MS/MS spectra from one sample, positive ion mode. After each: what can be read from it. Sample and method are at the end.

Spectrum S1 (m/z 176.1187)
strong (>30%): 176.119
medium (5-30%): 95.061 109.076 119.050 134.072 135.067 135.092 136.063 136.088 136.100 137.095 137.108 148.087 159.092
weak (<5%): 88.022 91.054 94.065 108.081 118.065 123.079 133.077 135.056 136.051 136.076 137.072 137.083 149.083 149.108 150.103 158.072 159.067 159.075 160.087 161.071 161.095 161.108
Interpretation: Tentative composition C10H14N3+. Confidence 0.80. RT = 422 s.
Assigned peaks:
  91.054 C7H7+ loss of C3H7N3
  94.065 C6H8N+ loss of C4H6N2
  95.061 C5H7N2+ loss of C5H7N
  108.081 C7H10N+ loss of C3H4N2
  109.076 C6H9N2+ loss of C4H5N
  118.065 C8H8N+ loss of C2H6N2
  133.077 C8H9N2+ loss of C2H5N
  134.072 C7H8N3+ loss of C3H6
  135.092 C8H11N2+ loss of C2H3N
  136.088 C7H10N3+ loss of C3H4
  136.100 C8H12N2+•
  137.095 C7H11N3+•
  137.108 C8H13N2+ loss of C2HN
  148.087 C8H10N3+ loss of C2H4
  149.108 C9H13N2+ loss of HCN
  150.103 C8H12N3+ loss of C2H2
  159.092 C10H11N2+ loss of NH3
  160.087 C9H10N3+ loss of CH4
  176.119 C10H14N3+ (precursor)

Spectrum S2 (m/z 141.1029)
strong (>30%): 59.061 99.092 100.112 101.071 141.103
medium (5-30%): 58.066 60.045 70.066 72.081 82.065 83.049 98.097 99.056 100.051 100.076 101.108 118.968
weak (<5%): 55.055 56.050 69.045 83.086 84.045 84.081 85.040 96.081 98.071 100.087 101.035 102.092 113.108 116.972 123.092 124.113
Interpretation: Likely formula C7H12N2O ([M+H]+, ion C7H13N2O+). Confidence 0.83. RT = 423 s.
Assigned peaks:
  55.055 C4H7+ loss of C3H6N2O
  58.066 C3H8N+ loss of C4H5NO
  59.061 C2H7N2+ loss of C5H6O
  60.045 C2H6NO+ loss of C5H7N
  70.066 C4H8N+ loss of C3H5NO
  72.081 C4H10N+ loss of C3H3NO
  82.065 C5H8N+ loss of C2H5NO
  83.049 C5H7O+ loss of C2H6N2
  84.045 C4H6NO+ loss of C3H7N
  84.081 C5H10N+ loss of C2H3NO
  98.097 C6H12N+ loss of HNCO
  99.056 C4H7N2O+ loss of C3H6
  99.092 C5H11N2+ loss of C2H2O
  100.076 C5H10NO+ loss of C2H3N
  101.071 C4H9N2O+ loss of C3H4
  141.103 C7H13N2O+ (precursor)

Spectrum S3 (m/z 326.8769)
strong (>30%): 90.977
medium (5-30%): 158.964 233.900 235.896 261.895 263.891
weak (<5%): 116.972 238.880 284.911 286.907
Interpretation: Reads as inorganic or metal-containing ion. Confidence 0.80. RT = 425 s

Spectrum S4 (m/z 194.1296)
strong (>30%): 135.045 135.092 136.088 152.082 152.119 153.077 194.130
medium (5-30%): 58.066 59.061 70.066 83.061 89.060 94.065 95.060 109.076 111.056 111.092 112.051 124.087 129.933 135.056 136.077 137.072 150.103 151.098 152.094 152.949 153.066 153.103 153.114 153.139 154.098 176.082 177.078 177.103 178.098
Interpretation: Tentative composition C10H16N3O+. Confidence 0.52. RT = 426 s.
Assigned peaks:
  58.066 C3H8N+ loss of C7H8N2O
  59.061 C2H7N2+ loss of C8H9NO
  70.066 C4H8N+ loss of C6H8N2O
  83.061 C4H7N2+ loss of C6H9NO
  94.065 C6H8N+ loss of C4H8N2O
  95.060 C5H7N2+ loss of C5H9NO
  109.076 C6H9N2+ loss of C4H7NO
  111.056 C5H7N2O+ loss of C5H9N
  111.092 C6H11N2+ loss of C4H5NO
  112.051 C4H6N3O+ loss of C6H10
  124.087 C6H10N3+ loss of C4H6O
  135.056 C7H7N2O+ loss of C3H9N
  135.092 C8H11N2+ loss of C2H5NO
  136.077 C8H10NO+ loss of C2H6N2
  136.088 C7H10N3+ loss of C3H6O
  137.072 C7H9N2O+ loss of C3H7N
  150.103 C8H12N3+ loss of C2H4O
  152.082 C7H10N3O+ loss of C3H6
  152.094 C8H12N2O+•
  152.119 C8H14N3+ loss of C2H2O
  153.103 C8H13N2O+ loss of C2H3N
  154.098 C7H12N3O+ loss of C3H4
  177.103 C10H13N2O+ loss of NH3
  178.098 C9H12N3O+ loss of CH4
  194.130 C10H16N3O+ (precursor)

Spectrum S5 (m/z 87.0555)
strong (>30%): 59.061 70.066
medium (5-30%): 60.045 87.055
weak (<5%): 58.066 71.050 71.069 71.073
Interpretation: Likely formula C3H6N2O ([M+H]+, ion C3H7N2O+). RT = 430 s

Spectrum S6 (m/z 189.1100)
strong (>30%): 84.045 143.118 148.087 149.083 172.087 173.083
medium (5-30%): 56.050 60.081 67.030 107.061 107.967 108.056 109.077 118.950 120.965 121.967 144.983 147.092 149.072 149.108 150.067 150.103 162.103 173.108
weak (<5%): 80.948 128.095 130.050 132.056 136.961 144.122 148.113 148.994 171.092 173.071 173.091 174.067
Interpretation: By mass alone: 150.103 C8H12N3+, 143.118 C7H15N2O+, 109.077 C6H9N2+, 108.056 C5H6N3+, 107.061 C6H7N2+, 67.030 C3H3N2+, 60.081 C3H10N+, 56.050 C3H6N+. RT = 432 s

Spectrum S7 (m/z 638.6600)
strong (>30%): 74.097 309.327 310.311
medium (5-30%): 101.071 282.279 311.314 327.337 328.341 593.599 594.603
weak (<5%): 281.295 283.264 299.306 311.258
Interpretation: By mass alone: 101.071 C4H9N2O+, 74.097 C4H12N+. RT = 432 s

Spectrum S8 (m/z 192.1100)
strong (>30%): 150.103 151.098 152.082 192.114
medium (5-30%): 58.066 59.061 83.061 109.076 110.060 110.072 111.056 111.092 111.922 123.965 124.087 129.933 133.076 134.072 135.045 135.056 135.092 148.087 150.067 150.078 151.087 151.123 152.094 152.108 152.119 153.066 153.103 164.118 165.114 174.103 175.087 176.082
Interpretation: By mass alone: 153.103 C8H13N2O+, 152.119 C8H14N3+, 124.087 C6H10N3+, 111.092 C6H11N2+, 111.056 C5H7N2O+, 110.072 C5H8N3+, 110.060 C6H8NO+, 109.076 C6H9N2+, 83.061 C4H7N2+, 59.061 C2H7N2+, 58.066 C3H8N+. Often a marker: 110.072 (histidine immonium); isomers are possible. RT = 432 s

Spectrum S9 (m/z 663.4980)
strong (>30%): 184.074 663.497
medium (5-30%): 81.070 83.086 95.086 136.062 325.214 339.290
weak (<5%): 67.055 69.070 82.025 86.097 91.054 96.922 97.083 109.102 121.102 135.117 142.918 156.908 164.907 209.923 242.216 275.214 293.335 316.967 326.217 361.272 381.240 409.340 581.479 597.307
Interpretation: By mass alone: 135.117 C10H15+, 121.102 C9H13+, 109.102 C8H13+, 95.086 C7H11+, 91.054 C7H7+, 86.097 C5H12N+, 83.086 C6H11+, 81.070 C6H9+, 69.070 C5H9+, 67.055 C5H7+. RT = 437 s

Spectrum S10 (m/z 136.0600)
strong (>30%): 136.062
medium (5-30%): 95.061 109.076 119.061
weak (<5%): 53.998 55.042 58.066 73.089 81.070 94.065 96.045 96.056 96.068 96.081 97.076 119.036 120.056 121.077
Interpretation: By mass alone: 97.076 C5H9N2+, 58.066 C3H8N+. RT = 439 s

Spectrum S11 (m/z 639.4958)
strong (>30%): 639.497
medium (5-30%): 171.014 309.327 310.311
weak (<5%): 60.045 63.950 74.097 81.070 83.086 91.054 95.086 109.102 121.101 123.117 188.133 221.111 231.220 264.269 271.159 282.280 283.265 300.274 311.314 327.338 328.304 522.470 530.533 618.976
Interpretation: Tentative composition C36H67N2O7+. Confidence 0.65. RT = 440 s.
Assigned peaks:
  60.045 C2H6NO+
  74.097 C4H12N+
  81.070 C6H9+
  83.086 C6H11+
  91.054 C7H7+
  95.086 C7H11+
  109.102 C8H13+
  121.101 C9H13+
  123.117 C9H15+
  264.269 C18H34N+
  282.280 C18H36NO+
  283.265 C18H35O2+
  309.327 C20H41N2+
  310.311 C20H40NO+
  327.338 C20H43N2O+
  639.497 C36H67N2O7+ (precursor)

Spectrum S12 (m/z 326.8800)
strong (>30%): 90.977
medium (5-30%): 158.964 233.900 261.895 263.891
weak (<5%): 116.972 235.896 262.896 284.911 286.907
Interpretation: Reads as inorganic or metal-containing ion. Confidence 0.80. RT = 449 s

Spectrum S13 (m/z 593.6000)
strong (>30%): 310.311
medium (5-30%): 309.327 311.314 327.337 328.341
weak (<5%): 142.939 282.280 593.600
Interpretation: [M+H]+ of C38H76N2O2; probably CCCCCCCCCCCCCCCCCC(=O)NCCNC(=O)CCCCCCCCCCCCCCCCC or a near isomer. Likely class: Fatty Acyls. Confidence 0.75. RT = 451 s.
Structure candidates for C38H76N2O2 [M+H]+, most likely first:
  CCCCCCCCCCCCCCCCCC(=O)NCCNC(=O)CCCCCCCCCCCCCCCCC: 0.75
  other: 0.25
Assigned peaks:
  309.327 C20H41N2+
  310.311 C20H40NO+
  327.337 C20H43N2O+
  593.600 C38H77N2O2+ (precursor)

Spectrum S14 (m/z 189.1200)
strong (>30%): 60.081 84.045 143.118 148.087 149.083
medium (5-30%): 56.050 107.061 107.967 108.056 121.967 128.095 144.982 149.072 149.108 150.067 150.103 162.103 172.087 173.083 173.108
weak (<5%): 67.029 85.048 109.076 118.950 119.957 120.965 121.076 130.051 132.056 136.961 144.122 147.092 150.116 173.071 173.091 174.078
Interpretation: By mass alone: 60.081 C3H10N+. RT = 452 s

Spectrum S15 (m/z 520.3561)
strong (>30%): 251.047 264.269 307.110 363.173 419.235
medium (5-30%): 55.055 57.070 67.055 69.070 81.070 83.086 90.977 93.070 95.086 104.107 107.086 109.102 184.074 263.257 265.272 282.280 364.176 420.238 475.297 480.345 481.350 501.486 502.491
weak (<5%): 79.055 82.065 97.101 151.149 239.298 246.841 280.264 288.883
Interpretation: By mass alone: 109.102 C8H13+, 107.086 C8H11+, 104.107 C5H14NO+, 95.086 C7H11+, 93.070 C7H9+, 83.086 C6H11+, 81.070 C6H9+, 69.070 C5H9+, 67.055 C5H7+, 57.070 C4H9+, 55.055 C4H7+. Ranked ion formulas (unconfirmed): C30H51NO4P+ 0.11. RT = 453 s

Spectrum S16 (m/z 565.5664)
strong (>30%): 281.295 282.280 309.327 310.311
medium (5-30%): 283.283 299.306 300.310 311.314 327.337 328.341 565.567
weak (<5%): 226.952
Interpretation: [M+H]+ of C36H72N2O2; probably N-[2-(hexadecanoylamino)ethyl]octadecanamide, CCCCCCCCCCCCCCCCCC(=O)NCCNC(=O)CCCCCCCCCCCCCCC or a near isomer. Likely class: Fatty Acyls. Confidence 0.73. RT = 454 s.
Structure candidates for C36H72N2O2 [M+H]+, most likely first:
  N-[2-(hexadecanoylamino)ethyl]octadecanamide, CCCCCCCCCCCCCCCCCC(=O)NCCNC(=O)CCCCCCCCCCCCCCC: 0.73
  other: 0.27
Assigned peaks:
  281.295 C18H37N2+
  282.280 C18H36NO+
  299.306 C18H39N2O+
  309.327 C20H41N2+
  310.311 C20H40NO+
  327.337 C20H43N2O+
  565.567 C36H73N2O2+ (precursor)

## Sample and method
Sample origin: Mus musculus
Mass spectrometer: Q Exactive
Preparation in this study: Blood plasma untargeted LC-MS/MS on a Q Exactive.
Material: blood plasma
Time: 10 weeks
Dataset: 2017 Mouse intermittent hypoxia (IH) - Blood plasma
Tags: intermittent hypoxia, Blood plasma
